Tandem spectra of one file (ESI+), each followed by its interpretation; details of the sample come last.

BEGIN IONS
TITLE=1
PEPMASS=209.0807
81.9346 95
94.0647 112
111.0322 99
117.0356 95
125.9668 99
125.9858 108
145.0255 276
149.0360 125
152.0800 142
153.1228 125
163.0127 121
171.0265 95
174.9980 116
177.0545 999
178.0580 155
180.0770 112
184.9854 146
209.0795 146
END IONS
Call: [M+H]+ of C11H12O4; a weak lead is Methyl ferulate, COC(=O)C=Cc1ccc(O)c(OC)c1 or something close to it. Much of the strong signal is not assigned to this ion. Retention 3.8 min.

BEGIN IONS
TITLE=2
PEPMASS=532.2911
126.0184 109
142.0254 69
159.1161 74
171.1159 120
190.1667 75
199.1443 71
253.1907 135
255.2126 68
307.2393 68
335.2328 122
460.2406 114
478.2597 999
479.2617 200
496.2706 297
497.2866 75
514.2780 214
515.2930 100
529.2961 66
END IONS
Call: Tentative composition C29H42NO8+. Retention 3.8 min.
Assigned peaks: 514.2780: C29H40NO7+ loss of H2O; 496.2706: C29H38NO6+ loss of 2 H2O; 478.2597: C29H36NO5+ loss of 3 H2O; 255.2126: C19H27+; 171.1159: C13H15+; 159.1161: C12H15+; 126.0184: C5H4NO3+

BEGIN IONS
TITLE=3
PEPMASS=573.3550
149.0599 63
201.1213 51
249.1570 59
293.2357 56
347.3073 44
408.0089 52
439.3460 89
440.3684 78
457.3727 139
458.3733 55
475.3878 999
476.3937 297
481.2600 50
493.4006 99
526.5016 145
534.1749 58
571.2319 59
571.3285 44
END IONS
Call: Ion formula C29H53N2O7S+; adduct and structure open. A better scan would help confirm this. Retention 3.9 min.

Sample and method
Species: Mus musculus
Mass spectrometer: maXis
Sample metadata: material: cecum
Dataset: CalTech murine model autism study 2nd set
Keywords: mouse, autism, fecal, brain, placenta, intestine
